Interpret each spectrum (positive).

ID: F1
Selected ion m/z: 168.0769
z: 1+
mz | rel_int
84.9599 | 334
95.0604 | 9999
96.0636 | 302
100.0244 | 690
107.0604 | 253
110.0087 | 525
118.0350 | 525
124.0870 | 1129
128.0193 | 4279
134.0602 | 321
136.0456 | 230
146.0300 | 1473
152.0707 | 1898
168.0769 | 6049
Fragment formulas: 124.0870 C6H10N3+, 95.0604 C5H7N2+. [M+H]+ of C7H9N3O2, probably Spinacine, O=C(O)C1Cc2[nH]cnc2CN1. (p = 0.83). It comes off at 0.2 min.
Candidates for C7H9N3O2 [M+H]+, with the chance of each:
- Spinacine, O=C(O)C1Cc2[nH]cnc2CN1 0.83
- not listed 0.17

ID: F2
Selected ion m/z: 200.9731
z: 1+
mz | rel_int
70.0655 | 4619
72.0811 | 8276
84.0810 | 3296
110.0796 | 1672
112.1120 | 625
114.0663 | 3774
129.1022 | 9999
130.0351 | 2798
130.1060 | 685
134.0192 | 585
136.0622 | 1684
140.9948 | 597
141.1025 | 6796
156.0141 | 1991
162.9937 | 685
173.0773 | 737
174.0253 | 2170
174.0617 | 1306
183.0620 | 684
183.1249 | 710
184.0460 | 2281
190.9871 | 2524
No annotation. It comes off at 0.2 min.

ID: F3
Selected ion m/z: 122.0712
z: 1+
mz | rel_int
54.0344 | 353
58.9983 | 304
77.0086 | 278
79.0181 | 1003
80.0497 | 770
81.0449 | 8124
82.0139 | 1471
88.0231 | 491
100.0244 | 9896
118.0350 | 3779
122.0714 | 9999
Composition C6H8N3+; not identified further. Another ion of the same compound would help confirm this. It comes off at 0.2 min.

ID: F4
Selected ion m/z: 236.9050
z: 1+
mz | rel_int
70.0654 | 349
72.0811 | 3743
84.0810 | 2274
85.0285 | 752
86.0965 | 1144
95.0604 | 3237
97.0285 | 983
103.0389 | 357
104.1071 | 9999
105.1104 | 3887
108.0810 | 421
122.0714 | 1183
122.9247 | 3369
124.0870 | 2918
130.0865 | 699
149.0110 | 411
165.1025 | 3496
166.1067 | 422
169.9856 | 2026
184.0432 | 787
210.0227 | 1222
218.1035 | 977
No annotation. It comes off at 0.2 min.

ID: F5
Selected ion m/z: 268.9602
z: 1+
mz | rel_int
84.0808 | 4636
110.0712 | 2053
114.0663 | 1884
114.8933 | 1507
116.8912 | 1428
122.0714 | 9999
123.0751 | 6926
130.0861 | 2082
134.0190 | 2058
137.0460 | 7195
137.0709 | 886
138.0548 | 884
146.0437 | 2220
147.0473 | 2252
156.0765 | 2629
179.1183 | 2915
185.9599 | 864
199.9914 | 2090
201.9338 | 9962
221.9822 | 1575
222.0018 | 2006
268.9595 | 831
Unassigned. It comes off at 0.2 min.

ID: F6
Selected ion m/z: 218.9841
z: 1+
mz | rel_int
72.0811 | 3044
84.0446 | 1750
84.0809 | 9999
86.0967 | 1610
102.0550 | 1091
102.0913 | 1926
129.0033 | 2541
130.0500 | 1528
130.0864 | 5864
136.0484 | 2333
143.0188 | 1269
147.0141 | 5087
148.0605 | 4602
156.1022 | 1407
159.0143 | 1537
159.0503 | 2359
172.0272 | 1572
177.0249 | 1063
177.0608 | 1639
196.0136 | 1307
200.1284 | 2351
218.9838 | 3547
Likely inorganic or metal-containing ion. This scan alone may not settle the call. (p = 0.78). It comes off at 0.2 min.

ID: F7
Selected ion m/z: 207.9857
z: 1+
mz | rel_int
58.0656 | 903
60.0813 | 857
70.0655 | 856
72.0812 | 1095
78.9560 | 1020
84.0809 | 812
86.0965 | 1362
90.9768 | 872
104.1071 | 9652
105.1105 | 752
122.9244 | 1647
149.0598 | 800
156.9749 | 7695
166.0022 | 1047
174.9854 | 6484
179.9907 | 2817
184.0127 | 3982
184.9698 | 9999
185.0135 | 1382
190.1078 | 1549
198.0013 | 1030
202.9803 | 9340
Likely inorganic or metal-containing ion. (p = 0.80). It comes off at 0.2 min.

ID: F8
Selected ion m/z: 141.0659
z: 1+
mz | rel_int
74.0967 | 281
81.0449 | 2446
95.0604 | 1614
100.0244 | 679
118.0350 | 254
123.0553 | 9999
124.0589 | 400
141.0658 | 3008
Main product ions: 123.0553 C6H7N2O+, 95.0604 C5H7N2+, 81.0449 C4H5N2+. [M+H]+ of C6H8N2O2; best candidate, uncertain: imidazole propionate, O=C(O)CCc1c[nH]cn1. (p = 0.53). It comes off at 0.2 min.
Candidates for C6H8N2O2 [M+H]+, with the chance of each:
- imidazole propionate, O=C(O)CCc1c[nH]cn1 0.53
- 2-(1,2-dihydropyrazin-2-yl)acetic acid, O=C(O)CC1C=NC=CN1 0.05
- not listed 0.42

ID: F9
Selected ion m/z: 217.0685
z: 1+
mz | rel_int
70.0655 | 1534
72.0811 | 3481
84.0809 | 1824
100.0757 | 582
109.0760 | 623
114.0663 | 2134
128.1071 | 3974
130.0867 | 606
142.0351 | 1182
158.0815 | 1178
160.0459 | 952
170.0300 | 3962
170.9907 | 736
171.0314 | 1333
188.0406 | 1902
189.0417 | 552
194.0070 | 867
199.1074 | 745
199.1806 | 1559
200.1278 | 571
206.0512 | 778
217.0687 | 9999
Small ions: 114.0663 C4H8N3O+, 109.0760 C6H9N2+, 70.0655 C4H8N+. It comes off at 0.3 min.

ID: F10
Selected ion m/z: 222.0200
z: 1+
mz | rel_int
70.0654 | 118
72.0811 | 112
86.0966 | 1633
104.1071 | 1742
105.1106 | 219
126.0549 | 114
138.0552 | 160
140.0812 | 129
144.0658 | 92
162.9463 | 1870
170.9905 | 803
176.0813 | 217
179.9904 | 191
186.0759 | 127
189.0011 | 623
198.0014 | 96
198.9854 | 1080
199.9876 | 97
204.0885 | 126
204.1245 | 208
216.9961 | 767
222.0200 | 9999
Ion formula probably C5H13KNO4S+. The call may need more than this one scan. It comes off at 0.3 min.

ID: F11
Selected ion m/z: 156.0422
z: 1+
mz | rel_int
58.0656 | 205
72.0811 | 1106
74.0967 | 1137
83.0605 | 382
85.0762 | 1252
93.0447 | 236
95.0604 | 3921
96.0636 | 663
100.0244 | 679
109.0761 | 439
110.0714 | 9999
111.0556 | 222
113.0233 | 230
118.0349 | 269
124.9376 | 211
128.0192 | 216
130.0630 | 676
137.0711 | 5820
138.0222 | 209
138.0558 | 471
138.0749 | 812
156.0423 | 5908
Likely inorganic or metal-containing ion. This scan alone may not settle the call. (p = 0.73). It comes off at 0.3 min.

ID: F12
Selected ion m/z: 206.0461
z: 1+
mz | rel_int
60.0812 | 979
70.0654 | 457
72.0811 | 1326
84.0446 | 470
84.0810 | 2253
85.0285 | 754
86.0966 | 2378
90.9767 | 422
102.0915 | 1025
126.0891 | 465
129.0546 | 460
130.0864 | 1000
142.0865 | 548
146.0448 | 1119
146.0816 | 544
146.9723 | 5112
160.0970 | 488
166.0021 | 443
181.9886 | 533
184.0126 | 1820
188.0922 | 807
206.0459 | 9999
Ion formula probably C5H13NNaO4S+. The call may need more than this one scan. (p = 0.67). It comes off at 0.3 min.
Candidates, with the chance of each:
- choline sulfate, C[N+](C)(C)CCOS(=O)(=O)[O-] as [M+Na]+ 0.36
- (2-hydroxy-2-sulfoethyl)-trimethylazanium, C[N+](C)(C)CC(O)S(=O)(=O)O as [M+Na]+ 0.03
- not listed 0.61

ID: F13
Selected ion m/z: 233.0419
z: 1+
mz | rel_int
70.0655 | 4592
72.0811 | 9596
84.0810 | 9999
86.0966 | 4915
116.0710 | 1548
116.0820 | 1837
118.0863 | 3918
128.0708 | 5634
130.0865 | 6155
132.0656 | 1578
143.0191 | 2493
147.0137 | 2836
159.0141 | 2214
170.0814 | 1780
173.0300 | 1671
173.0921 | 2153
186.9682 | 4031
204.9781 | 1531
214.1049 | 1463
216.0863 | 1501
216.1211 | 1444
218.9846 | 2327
Small ions: 128.0708 C6H10NO2+, 116.0710 C5H10NO2+, 84.0810 C5H10N+, 72.0811 C4H10N+, 70.0655 C4H8N+. It comes off at 0.3 min.

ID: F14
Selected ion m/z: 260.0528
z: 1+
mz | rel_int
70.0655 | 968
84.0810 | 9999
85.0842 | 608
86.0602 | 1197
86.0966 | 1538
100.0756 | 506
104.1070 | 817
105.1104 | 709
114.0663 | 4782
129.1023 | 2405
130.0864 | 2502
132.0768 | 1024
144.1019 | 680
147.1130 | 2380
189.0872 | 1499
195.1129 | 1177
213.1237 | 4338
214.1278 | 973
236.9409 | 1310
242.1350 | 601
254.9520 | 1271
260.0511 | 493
Ion formula probably C8H15KNO6+. Another ion of the same compound would help confirm this. It comes off at 0.3 min.

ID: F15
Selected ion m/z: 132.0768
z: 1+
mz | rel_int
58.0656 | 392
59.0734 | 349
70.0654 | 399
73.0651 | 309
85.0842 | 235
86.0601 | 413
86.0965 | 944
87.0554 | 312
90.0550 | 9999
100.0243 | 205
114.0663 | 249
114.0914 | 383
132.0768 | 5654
[M+H]+ of C4H9N3O2, probably Creatine, CN(CC(=O)O)C(=N)N. (p = 0.87). It comes off at 0.3 min.
Candidates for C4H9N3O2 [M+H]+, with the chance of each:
- Creatine, CN(CC(=O)O)C(=N)N 0.87
- not listed 0.13
